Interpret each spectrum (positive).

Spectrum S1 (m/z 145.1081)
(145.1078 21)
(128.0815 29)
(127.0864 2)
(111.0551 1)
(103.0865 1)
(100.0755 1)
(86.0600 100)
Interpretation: [M+H]+ of C5H12N4O, probably 4-guanidinobutanamide, NC(=O)CCCN=C(N)N. Likely class: Carboxylic acids and derivatives. Confidence 0.86. RT 0.3 min.
Ranked candidates for C5H12N4O [M+H]+: 4-guanidinobutanamide, NC(=O)CCCN=C(N)N 86% | 4-(hydrazinylmethylideneamino)butanamide, NN=CNCCCC(N)=O 4% | other 10%
Peak assignments: 86.0600 = C4H8NO+ from *CCCC(N)=O | 128.0815 = C5H10N3O+ loss of NH3 | 145.1078 = precursor

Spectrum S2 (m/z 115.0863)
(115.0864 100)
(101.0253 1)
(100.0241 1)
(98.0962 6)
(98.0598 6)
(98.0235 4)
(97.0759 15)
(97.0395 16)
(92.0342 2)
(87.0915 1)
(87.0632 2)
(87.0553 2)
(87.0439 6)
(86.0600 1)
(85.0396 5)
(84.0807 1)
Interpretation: Likely formula C5H10N2O ([M+H]+, ion C5H11N2O+). RT 0.3 min.

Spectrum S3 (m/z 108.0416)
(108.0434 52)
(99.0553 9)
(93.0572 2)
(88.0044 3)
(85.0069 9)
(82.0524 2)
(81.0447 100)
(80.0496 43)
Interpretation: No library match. No confident formula. RT 0.4 min.

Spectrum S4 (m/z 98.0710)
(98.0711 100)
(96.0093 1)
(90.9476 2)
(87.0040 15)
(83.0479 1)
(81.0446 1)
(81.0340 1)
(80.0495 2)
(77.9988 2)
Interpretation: Ion formula C4H8N3+; adduct and structure open. This scan alone may not settle the call. RT 0.4 min.

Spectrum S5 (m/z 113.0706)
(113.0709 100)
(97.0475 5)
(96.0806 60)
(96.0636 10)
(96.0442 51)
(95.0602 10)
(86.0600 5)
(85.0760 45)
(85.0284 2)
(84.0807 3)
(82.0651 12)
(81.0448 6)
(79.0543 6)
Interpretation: Likely formula C5H8N2O ([M+H]+, ion C5H9N2O+). Confidence 0.89. RT 0.4 min.
Ranked candidates for C5H8N2O [M+H]+: 5-imino-1-methylpyrrolidin-2-one, CN1C(=N)CCC1=O 4% | 3-iminopiperidin-2-one, N=C1CCCNC1=O 4% | 6-Methyl-2,3,4,5-tetrahydropyridazin-3-one, CC1=NNC(=O)CC1 3% | other 89%
Peak assignments: 81.0448 = C4H5N2+ loss of CH4O | 85.0760 = C4H9N2+ loss of CO | 86.0600 = C4H8NO+ loss of HCN | 95.0602 = C5H7N2+ loss of H2O | 96.0442 = C5H6NO+ loss of NH3 | 113.0709 = precursor

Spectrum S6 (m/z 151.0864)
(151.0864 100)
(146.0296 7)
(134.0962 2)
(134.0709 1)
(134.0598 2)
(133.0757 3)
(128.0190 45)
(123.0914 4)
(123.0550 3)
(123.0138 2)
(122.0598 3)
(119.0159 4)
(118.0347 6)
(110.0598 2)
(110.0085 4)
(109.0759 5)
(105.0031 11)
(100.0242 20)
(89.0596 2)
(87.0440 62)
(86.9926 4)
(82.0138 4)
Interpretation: Ion formula C8H11N2O+; adduct and structure open. This scan alone may not settle the call. Some main peaks are unassigned, so the spectrum may be mixed. RT 0.4 min.

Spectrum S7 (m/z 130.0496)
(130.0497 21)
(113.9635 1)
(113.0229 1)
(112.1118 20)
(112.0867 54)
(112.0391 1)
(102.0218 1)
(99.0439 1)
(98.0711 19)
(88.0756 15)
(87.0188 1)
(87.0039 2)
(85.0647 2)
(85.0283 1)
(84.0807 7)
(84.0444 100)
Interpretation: [M+H]+ of C5H7NO3, probably Pyroglutamic acid, O=C1CCC(C(=O)O)N1. RT 0.4 min.

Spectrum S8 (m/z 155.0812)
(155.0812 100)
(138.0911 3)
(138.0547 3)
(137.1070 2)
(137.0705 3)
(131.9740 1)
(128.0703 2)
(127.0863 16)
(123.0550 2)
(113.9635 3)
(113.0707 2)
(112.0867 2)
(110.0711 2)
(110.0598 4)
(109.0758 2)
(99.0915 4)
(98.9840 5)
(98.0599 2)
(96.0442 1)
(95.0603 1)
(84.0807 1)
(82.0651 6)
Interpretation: Likely Cyclo-prolylglycine, O=C1NCC(=O)N2CCCC12 or a close isomer (C7H10N2O2, [M+H]+). Likely class: Carboxylic acids and derivatives. Confidence 0.82. RT 0.4 min.
Ranked candidates for C7H10N2O2 [M+H]+: Cyclo-prolylglycine, O=C1NCC(=O)N2CCCC12 82% | other 18%
Peak assignments: 82.0651 = C5H8N+ loss of C2H3NO2 | 84.0807 = C5H10N+ loss of C2HNO2 | 95.0603 = C5H7N2+ loss of C2H4O2 | 96.0442 = C5H6NO+ loss of C2H5NO | 98.0599 = C5H8NO+ loss of C2H3NO | 99.0915 = C5H11N2+ loss of C2O2 | 109.0758 = C6H9N2+ loss of CH2O2 | 110.0598 = C6H8NO+ loss of CH3NO | 113.0707 = C5H9N2O+ loss of C2H2O | 123.0550 = C6H7N2O+ loss of CH4O | 127.0863 = C6H11N2O+ loss of CO | 128.0703 = C6H10NO2+ loss of HCN | 137.0705 = C7H9N2O+ loss of H2O | 138.0547 = C7H8NO2+ loss of NH3 | 155.0812 = precursor

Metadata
Organism: Homo sapiens
Instrument: Q Exactive
Study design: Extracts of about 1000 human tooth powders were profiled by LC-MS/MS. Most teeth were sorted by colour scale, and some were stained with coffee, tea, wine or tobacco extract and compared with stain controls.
Sample metadata: extract: methanol-water (1:1); material: tooth powder; method: C18 reverse phase, ESI positive, Q Exactive; clinical group: no disease reported
Study: phase2 1000 teeth
MassIVE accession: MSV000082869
